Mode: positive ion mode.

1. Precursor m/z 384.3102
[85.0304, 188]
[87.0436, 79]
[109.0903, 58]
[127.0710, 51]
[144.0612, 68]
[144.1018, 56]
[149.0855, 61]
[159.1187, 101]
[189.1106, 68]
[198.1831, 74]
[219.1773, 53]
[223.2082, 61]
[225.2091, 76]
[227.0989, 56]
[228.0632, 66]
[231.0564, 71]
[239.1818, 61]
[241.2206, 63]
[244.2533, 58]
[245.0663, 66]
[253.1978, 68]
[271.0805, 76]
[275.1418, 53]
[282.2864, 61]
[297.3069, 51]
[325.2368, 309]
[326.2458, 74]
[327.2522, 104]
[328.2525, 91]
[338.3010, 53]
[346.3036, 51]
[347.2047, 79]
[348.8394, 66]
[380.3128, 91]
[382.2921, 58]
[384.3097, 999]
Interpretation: Mass differences fit C3H9N to 325.2368. Main product ions: 327.2522 C19H35O4+, 325.2368 C19H33O4+. Ion formula probably C22H42NO4+. RT 5.7 min.

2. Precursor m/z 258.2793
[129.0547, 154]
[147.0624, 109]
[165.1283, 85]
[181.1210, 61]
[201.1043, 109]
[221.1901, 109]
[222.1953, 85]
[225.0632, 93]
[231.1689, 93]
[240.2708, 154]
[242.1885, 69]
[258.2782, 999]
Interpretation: Mass differences fit H2O to 240.2708. The ion is C16H36NO+. This scan alone may not settle the call. RT 5.6 min.

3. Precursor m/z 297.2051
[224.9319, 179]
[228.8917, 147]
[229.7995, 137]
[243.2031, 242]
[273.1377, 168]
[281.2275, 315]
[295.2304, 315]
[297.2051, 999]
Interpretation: Ion formula probably C15H30NaO4+. Another ion of the same compound would help confirm this. RT 5.8 min.

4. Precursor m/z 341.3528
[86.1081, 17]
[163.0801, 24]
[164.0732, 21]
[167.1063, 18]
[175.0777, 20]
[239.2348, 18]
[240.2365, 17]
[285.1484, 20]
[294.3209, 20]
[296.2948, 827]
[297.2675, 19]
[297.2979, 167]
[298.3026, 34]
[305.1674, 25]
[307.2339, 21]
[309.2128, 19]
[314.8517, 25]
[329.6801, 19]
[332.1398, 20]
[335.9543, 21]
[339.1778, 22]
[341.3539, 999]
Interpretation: Mass differences fit C2H7N to 296.2948. Tentatively N-[3-(dimethylamino)propyl]hexadecanamide, CCCCCCCCCCCCCCCC(=O)NCCCN(C)C or a related isomer (C21H44N2O, [M+H]+). This scan alone may not settle the call. RT 5.9 min.
Candidates for C21H44N2O [M+H]+, with the chance of each: N-[3-(dimethylamino)propyl]hexadecanamide, CCCCCCCCCCCCCCCC(=O)NCCCN(C)C (69%); something else (31%)

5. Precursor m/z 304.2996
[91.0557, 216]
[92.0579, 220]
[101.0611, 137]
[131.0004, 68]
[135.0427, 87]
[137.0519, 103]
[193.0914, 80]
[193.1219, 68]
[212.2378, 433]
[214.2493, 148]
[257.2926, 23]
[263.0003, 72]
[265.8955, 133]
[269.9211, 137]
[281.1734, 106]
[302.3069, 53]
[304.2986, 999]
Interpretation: Assigned ions: 212.2378 C14H30N+, 91.0557 C7H7+. The ion is C21H38N+. RT 5.7 min.

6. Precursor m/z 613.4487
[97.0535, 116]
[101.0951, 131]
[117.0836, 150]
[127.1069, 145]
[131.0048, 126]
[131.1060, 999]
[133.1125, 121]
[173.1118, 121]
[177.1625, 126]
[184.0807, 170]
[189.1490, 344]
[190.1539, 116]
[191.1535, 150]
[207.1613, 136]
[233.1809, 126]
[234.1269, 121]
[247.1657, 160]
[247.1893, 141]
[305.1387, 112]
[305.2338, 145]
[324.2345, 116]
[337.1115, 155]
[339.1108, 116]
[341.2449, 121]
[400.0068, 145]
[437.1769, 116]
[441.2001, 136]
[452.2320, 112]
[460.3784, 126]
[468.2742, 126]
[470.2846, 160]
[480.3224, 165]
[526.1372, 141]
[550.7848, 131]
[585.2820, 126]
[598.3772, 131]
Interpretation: Ion formula probably C31H65O11+. This scan alone may not settle the call. Some main peaks are unassigned, so the spectrum may be mixed. RT 5.7 min.

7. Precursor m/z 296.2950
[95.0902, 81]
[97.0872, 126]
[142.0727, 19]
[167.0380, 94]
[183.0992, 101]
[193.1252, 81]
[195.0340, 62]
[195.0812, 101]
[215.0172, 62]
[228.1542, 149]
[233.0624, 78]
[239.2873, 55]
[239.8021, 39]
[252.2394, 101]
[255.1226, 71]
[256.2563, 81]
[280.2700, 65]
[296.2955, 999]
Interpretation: Ion formula probably C19H38NO+. Possibly formed in the source. RT 5.8 min.

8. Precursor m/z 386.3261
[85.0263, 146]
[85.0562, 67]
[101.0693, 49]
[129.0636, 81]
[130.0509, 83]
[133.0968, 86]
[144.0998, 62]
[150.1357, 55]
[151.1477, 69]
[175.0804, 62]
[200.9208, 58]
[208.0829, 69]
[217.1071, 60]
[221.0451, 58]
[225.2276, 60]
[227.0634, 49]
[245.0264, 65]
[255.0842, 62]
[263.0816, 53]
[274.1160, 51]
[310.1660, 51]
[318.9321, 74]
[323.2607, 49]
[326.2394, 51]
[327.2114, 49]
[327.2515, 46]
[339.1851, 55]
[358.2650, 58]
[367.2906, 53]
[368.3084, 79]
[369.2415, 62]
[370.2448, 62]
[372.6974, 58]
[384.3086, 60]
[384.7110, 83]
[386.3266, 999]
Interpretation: Mass differences fit C3H9N to 327.2515. Ion formula probably C22H44NO4+. This scan alone may not settle the call. RT 5.8 min.

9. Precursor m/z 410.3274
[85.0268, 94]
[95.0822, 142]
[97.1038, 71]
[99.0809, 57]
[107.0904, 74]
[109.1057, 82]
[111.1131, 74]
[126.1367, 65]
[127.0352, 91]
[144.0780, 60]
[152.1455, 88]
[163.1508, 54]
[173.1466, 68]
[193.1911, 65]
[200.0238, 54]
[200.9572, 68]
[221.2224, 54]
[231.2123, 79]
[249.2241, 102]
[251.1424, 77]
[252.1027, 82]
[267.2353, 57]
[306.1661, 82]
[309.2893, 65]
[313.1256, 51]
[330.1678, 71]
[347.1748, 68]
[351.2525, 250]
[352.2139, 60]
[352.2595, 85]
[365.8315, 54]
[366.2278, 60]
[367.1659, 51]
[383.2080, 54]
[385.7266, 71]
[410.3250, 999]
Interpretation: Mass differences fit C3H9N to 351.2525. Fragments: 351.2525 C21H35O4+, 249.2241 C17H29O+, 231.2123 C17H27+, 99.0809 C6H11O+, 85.0268 C4H5O2+. Ion formula probably C24H44NO4+. RT 5.7 min.

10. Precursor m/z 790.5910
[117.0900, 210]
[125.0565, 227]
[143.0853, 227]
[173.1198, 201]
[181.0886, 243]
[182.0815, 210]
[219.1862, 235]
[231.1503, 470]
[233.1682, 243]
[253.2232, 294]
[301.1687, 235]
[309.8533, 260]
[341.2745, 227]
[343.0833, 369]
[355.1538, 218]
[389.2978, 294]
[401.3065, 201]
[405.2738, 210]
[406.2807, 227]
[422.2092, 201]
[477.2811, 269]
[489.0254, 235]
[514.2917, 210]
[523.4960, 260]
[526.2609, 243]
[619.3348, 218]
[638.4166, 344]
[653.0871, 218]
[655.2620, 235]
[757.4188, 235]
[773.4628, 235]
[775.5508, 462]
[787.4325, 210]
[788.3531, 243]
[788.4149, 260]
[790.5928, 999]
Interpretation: Ion formula probably C39H84NO14+. Another ion of the same compound would help confirm this. Some main peaks are unassigned, so the spectrum may be mixed. RT 5.9 min.

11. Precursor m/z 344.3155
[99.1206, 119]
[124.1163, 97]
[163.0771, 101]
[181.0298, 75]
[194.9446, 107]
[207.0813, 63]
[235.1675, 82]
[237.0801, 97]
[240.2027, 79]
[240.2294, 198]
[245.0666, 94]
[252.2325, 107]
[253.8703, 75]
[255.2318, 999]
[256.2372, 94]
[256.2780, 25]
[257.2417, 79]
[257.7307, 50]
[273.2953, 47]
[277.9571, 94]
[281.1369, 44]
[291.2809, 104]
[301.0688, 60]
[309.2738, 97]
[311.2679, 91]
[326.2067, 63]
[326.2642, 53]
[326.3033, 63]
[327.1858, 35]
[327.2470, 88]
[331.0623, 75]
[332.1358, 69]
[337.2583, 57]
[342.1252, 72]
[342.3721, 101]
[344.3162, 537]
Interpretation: Peaks explained: 326.3033 C20H40NO2+, 255.2318 C16H31O2+. Ion formula probably C20H42NO3+. RT 5.6 min.

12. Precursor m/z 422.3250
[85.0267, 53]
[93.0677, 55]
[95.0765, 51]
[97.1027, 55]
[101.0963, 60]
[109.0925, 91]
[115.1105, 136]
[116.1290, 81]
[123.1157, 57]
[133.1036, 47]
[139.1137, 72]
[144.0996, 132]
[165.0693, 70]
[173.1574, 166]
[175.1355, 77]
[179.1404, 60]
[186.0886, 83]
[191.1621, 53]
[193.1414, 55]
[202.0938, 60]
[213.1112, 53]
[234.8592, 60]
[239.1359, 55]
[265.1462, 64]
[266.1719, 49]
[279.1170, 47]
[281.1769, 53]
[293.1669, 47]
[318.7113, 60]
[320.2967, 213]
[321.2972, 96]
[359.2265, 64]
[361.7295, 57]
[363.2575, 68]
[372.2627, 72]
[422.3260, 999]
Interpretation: Ion formula probably C25H44NO4+. This spectrum alone may not be enough to confirm it. RT 5.6 min.

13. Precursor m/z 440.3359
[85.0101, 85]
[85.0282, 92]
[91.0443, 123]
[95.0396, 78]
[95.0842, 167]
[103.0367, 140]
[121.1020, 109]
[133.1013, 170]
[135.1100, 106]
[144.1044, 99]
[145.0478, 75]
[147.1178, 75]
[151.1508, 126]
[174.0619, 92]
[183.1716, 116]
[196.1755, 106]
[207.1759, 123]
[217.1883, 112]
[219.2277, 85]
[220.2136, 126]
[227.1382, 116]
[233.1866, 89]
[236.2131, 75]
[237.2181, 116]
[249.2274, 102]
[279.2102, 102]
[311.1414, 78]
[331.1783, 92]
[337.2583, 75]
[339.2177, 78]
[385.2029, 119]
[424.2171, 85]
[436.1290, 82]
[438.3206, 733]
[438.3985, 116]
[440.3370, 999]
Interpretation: Small ions: 121.1020 C9H13+. No formula scored well. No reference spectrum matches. RT 5.5 min.

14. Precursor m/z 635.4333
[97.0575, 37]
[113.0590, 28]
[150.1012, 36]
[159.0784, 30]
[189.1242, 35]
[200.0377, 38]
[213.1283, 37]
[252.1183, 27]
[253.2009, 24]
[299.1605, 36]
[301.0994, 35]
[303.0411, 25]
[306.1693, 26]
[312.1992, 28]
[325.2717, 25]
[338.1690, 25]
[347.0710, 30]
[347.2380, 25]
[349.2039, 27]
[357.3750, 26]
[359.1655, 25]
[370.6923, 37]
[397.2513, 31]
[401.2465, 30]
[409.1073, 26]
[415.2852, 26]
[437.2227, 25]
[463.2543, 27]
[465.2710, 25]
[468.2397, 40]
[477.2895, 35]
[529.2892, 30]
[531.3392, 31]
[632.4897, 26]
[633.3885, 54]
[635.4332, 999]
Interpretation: Ion formula probably C31H64NaO11+. Another ion of the same compound would help confirm this. RT 5.7 min.

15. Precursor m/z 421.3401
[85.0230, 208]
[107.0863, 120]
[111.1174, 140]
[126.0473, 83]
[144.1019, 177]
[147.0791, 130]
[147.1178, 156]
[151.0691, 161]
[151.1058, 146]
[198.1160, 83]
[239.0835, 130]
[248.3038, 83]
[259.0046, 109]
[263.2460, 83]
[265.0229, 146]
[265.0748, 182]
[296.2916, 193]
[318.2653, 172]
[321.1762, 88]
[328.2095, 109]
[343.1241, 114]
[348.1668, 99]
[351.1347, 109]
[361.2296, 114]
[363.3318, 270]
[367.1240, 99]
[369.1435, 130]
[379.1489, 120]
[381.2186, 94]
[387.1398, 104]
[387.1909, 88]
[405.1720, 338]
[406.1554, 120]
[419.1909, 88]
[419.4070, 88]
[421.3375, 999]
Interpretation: The ion is C23H46N2NaO3+. Another ion of the same compound would help confirm this. RT 5.8 min.

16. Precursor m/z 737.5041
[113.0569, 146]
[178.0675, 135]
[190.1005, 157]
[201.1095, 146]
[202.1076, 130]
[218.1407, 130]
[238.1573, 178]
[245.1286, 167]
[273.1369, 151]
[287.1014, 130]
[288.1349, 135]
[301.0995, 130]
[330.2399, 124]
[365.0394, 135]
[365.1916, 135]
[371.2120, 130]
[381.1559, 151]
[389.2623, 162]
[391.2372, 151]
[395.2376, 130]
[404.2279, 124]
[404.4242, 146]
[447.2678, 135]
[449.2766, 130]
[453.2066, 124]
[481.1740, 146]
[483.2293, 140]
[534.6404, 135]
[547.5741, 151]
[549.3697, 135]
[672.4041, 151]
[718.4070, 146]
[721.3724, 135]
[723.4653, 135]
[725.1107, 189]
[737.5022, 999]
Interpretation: Ion formula probably C36H74NaO13+. Another ion of the same compound would help confirm this. RT 5.6 min.

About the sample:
Species: Homo sapiens
MS platform: maXis
Sample: method: reverse phase C18, positive ESI, Maxis Impact II; clinical group: healthy; time: Week 8; material: skin swab, armpit
Title: Lululemon clothes study
Keywords: clothes, beauty
MassIVE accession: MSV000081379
